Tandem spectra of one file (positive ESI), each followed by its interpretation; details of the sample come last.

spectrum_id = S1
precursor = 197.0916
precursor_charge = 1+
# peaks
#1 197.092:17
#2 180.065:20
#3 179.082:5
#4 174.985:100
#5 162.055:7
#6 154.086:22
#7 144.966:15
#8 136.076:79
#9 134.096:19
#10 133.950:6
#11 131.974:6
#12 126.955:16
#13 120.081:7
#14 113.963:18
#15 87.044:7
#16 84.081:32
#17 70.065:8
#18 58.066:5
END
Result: The ion is C9H13N2O3+. It comes off at 50 s.

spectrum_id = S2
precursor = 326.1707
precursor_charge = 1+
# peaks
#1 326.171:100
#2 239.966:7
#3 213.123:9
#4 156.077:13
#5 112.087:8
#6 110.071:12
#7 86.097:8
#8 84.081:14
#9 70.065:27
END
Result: Likely formula C15H23N3O5 ([M+H]+, ion C15H24N3O5+). Estimated probability 0.74. It comes off at 73 s.
Annotated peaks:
- 70.065: C4H8N+
- 84.081: C5H10N+
- 86.097: C5H12N+
- 110.071: C5H8N3+
- 112.087: C5H10N3+
- 156.077: C6H10N3O2+ (loss of C9H14O3)
- 213.123: C10H17N2O3+ (loss of C5H7NO2)
- 326.171: C15H24N3O5+ precursor

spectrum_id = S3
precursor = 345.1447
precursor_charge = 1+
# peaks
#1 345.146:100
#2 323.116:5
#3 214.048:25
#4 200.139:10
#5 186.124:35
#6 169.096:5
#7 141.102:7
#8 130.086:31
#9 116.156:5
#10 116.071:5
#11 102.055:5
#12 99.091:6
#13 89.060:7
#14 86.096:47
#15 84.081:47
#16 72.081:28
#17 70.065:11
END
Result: Best ion formula, uncertain: C18H21N2O5+. The call may need more than this one scan. Estimated probability 0.68. It comes off at 120 s.
Candidates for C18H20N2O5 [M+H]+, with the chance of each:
- Tyr-Tyr, NC(Cc1ccc(O)cc1)C(=O)NC(Cc1ccc(O)cc1)C(=O)O: 0.53
- other: 0.47
Annotated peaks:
- 70.065: C4H8N+
- 72.081: C4H10N+
- 84.081: C5H10N+
- 86.096: C5H12N+
- 99.091: C5H11N2+
- 102.055: C4H8NO2+
- 116.071: C5H10NO2+
- 130.086: C6H12NO2+
- 141.102: C7H13N2O+
- 169.096: C8H13N2O2+ (loss of C10H8O3)
- 345.146: C18H21N2O5+ precursor

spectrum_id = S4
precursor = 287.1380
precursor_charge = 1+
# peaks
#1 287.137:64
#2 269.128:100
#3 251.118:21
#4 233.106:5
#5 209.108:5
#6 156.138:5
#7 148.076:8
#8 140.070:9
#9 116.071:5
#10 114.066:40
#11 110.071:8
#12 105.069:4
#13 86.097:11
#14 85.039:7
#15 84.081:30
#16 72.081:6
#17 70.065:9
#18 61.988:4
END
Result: Losses from the precursor: H2O to 269.128, 2 H2O to 251.118. By mass alone: 116.071 C5H10NO2+, 114.066 C4H8N3O+, 110.071 C5H8N3+, 86.097 C5H12N+, 85.039 C3H5N2O+, 84.081 C5H10N+, 72.081 C4H10N+, 70.065 C4H8N+. It comes off at 146 s.

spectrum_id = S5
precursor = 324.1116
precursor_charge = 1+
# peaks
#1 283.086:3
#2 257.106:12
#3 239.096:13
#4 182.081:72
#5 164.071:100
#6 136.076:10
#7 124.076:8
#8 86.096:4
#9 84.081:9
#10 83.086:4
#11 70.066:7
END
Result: By mass alone: 136.076 C8H10NO+, 124.076 C7H10NO+, 84.081 C5H10N+, 70.066 C4H8N+. It comes off at 169 s.

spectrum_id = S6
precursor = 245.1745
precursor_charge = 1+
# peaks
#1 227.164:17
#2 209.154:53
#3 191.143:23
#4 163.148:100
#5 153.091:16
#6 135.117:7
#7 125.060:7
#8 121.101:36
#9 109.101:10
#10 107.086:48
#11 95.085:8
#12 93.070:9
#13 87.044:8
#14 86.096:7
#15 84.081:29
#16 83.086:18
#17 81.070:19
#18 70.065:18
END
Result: Losses from the precursor: H2O to 227.164, 2 H2O to 209.154, 3 H2O to 191.143. By mass alone: 109.101 C8H13+, 95.085 C7H11+, 87.044 C4H7O2+, 86.096 C5H12N+, 84.081 C5H10N+, 83.086 C6H11+, 81.070 C6H9+, 70.065 C4H8N+. It comes off at 176 s.

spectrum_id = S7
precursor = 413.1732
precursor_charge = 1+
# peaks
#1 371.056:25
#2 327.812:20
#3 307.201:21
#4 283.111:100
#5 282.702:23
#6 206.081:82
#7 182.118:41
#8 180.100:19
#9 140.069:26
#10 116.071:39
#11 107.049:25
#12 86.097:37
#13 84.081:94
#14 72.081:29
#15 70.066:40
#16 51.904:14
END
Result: Likely formula C19H28N2O6S ([M+H]+, ion C19H29N2O6S+). A better scan would help confirm this. Estimated probability 0.91. It comes off at 197 s.
Candidates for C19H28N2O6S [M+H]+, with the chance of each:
- CC(C)(CO)C(O)C(=O)NCCC(=O)NCCSC(=O)Cc1ccc(O)cc1 (in silico): 0.15
- other: 0.85
Annotated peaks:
- 70.066: C4H8N+
- 72.081: C4H10N+
- 84.081: C5H10N+
- 86.097: C5H12N+
- 107.049: C7H7O+
- 116.071: C5H10NO2+
- 182.118: C10H16NO2+
- 206.081: C11H12NO3+
- 283.111: C13H19N2O3S+ (loss of C6H10O3)
- 307.201: C17H27N2O3+ (loss of C2H2O3S)

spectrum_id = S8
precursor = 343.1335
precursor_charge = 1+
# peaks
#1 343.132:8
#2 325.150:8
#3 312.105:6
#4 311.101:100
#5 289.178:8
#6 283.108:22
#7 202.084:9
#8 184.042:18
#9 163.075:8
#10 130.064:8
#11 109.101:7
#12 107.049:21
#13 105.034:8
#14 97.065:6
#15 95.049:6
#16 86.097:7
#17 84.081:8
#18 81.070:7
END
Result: By mass alone: 109.101 C8H13+, 107.049 C7H7O+, 97.065 C6H9O+, 95.049 C6H7O+, 86.097 C5H12N+, 84.081 C5H10N+, 81.070 C6H9+. It comes off at 212 s.

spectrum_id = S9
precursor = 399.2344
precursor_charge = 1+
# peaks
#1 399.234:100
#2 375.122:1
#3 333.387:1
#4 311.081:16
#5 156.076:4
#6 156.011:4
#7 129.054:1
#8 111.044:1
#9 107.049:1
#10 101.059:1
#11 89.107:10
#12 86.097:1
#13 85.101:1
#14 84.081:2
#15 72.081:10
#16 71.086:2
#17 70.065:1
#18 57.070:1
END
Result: By mass alone: 156.076 C6H10N3O2+, 129.054 C6H9O3+, 101.059 C5H9O2+, 89.107 C4H13N2+, 86.097 C5H12N+, 85.101 C6H13+, 84.081 C5H10N+, 72.081 C4H10N+, 71.086 C5H11+, 70.065 C4H8N+, 57.070 C4H9+. It comes off at 218 s.

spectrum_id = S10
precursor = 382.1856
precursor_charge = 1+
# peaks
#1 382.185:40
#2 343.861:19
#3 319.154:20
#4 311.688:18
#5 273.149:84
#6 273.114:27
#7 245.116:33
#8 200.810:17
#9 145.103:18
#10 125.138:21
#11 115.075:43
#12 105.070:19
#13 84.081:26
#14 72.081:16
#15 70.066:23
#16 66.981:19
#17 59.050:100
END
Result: Best ion formula, uncertain: C19H28NO7+. Estimated probability 0.65. It comes off at 232 s.
Annotated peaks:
- 59.050: C3H7O+
- 70.066: C4H8N+
- 72.081: C4H10N+
- 84.081: C5H10N+
- 105.070: C8H9+
- 115.075: C6H11O2+
- 245.116: C15H17O3+ (loss of C4H11NO4)
- 273.149: C17H21O3+ (loss of C2H7NO4)
- 319.154: C18H23O5+ (loss of CH5NO2)
- 382.185: C19H28NO7+ precursor

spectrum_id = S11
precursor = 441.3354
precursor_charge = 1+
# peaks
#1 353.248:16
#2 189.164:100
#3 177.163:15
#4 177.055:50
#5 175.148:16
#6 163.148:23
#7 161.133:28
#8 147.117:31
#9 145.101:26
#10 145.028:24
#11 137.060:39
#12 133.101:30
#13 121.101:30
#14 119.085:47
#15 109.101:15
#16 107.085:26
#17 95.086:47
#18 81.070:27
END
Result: Likely formula C29H44O3 ([M+H]+, ion C29H45O3+). Estimated probability 0.80. It comes off at 265 s.
Annotated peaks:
- 81.070: C6H9+
- 95.086: C7H11+
- 107.085: C8H11+
- 109.101: C8H13+
- 119.085: C9H11+
- 121.101: C9H13+
- 133.101: C10H13+
- 137.060: C8H9O2+
- 145.028: C9H5O2+
- 145.101: C11H13+
- 147.117: C11H15+
- 161.133: C12H17+
- 163.148: C12H19+
- 175.148: C13H19+
- 177.055: C10H9O3+
- 177.163: C13H21+
- 189.164: C14H21+
- 353.248: C24H33O2+ (loss of C5H12O)

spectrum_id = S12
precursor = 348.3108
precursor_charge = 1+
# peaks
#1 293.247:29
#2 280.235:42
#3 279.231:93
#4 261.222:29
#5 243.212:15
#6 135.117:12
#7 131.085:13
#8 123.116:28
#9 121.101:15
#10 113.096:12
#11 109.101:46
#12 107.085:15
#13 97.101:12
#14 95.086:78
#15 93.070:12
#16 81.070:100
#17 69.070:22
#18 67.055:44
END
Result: Best ion formula, uncertain: C19H42NO4+. Estimated probability 0.59. It comes off at 322 s.
Annotated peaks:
- 67.055: C5H7+
- 69.070: C5H9+
- 81.070: C6H9+
- 93.070: C7H9+
- 95.086: C7H11+
- 97.101: C7H13+
- 107.085: C8H11+
- 109.101: C8H13+
- 113.096: C7H13O+
- 121.101: C9H13+
- 123.116: C9H15+
- 131.085: C10H11+
- 135.117: C10H15+

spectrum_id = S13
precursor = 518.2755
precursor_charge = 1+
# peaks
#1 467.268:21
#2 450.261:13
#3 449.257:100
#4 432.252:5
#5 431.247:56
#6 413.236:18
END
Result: Tentative formulas, best first: C23H45NNaO8S+ 0.09. It comes off at 344 s.

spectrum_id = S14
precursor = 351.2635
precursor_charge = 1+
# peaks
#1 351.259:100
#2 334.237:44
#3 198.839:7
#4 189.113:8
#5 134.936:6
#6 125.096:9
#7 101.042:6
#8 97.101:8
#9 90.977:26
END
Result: Losses from the precursor: NH3 to 334.237. By mass alone: 125.096 C8H13O+, 97.101 C7H13+. It comes off at 352 s.

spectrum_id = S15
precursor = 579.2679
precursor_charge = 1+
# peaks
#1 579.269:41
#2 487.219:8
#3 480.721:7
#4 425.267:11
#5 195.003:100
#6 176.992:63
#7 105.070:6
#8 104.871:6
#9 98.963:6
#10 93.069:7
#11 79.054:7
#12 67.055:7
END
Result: Likely the lipid LPG 22:6 (C28H45O9P, [M+Na]+). Estimated probability 0.74. It comes off at 368 s.
Annotated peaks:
- 67.055: C5H7+
- 79.054: C6H7+
- 93.069: C7H9+
- 105.070: C8H9+
- 176.992: C3H7NaO5P+
- 195.003: C3H9NaO6P+
- 579.269: C28H45NaO9P+ precursor

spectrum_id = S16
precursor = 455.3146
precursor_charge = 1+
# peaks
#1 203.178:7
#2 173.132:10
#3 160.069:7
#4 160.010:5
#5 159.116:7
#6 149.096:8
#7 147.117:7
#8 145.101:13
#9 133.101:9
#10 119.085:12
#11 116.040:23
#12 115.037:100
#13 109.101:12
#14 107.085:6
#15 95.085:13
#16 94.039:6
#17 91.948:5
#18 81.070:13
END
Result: The ion is C29H43O4+. A better scan would help confirm this. It comes off at 389 s.

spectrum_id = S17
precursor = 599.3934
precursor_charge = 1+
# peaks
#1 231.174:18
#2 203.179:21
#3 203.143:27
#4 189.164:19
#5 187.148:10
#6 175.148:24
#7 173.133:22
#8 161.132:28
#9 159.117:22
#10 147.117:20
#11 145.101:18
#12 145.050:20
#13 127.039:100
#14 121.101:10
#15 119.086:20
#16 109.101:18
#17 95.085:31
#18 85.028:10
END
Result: Likely formula C36H54O7 ([M+H]+, ion C36H55O7+). Estimated probability 0.72. It comes off at 390 s.
Annotated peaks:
- 85.028: C4H5O2+
- 95.085: C7H11+
- 109.101: C8H13+
- 119.086: C9H11+
- 121.101: C9H13+
- 127.039: C6H7O3+
- 145.050: C6H9O4+
- 145.101: C11H13+
- 147.117: C11H15+
- 159.117: C12H15+
- 161.132: C12H17+
- 173.133: C13H17+
- 175.148: C13H19+
- 187.148: C14H19+
- 189.164: C14H21+
- 203.143: C14H19O+
- 203.179: C15H23+
- 231.174: C16H23O+

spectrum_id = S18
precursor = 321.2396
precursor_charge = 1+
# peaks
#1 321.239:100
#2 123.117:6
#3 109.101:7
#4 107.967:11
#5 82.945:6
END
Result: Best ion formula, uncertain: C18H34NaO3+. It comes off at 425 s.

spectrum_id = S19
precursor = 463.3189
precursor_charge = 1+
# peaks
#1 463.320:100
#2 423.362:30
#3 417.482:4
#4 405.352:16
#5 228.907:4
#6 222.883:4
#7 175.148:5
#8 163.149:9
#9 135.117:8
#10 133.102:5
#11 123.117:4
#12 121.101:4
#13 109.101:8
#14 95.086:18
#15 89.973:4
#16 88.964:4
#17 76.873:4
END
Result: Best ion formula, uncertain: C29H44NaO3+. Another ion of the same compound would help confirm this. It comes off at 426 s.

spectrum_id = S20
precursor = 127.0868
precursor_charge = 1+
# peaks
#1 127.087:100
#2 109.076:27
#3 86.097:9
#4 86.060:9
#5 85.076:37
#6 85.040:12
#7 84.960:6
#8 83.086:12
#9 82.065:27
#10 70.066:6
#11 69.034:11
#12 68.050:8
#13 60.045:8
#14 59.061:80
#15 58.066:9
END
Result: Likely formula C6H10N2O ([M+H]+, ion C6H11N2O+). Estimated probability 0.87. It comes off at 534 s.
Candidates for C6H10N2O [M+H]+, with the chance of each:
- 2,4-dimethyl-4,5-dihydro-1H-pyrimidin-6-one, CC1=NC(C)CC(=O)N1: 0.09
- 2,5-dimethyl-4,5-dihydro-1H-pyrimidin-6-one, CC1=NCC(C)C(=O)N1: 0.05
- other: 0.86
Annotated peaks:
- 58.066: C3H8N+ (loss of C3H3NO)
- 59.061: C2H7N2+ (loss of C4H4O)
- 60.045: C2H6NO+ (loss of C4H5N)
- 68.050: C4H6N+ (loss of C2H5NO)
- 69.034: C4H5O+ (loss of C2H6N2)
- 70.066: C4H8N+ (loss of C2H3NO)
- 82.065: C5H8N+ (loss of CH3NO)
- 85.040: C3H5N2O+ (loss of C3H6)
- 85.076: C4H9N2+ (loss of C2H2O)
- 86.060: C4H8NO+ (loss of C2H3N)
- 109.076: C6H9N2+ (loss of H2O)
- 127.087: C6H11N2O+ precursor

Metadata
Sample origin: Mus musculus
Mass spectrometer: Q Exactive
Preparation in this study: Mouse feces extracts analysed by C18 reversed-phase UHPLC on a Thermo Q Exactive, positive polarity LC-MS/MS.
Genotype: Fpr1 knockout
Medium: normal chow diet
Material: feces
Data set: SEED - Fpr1
Accession: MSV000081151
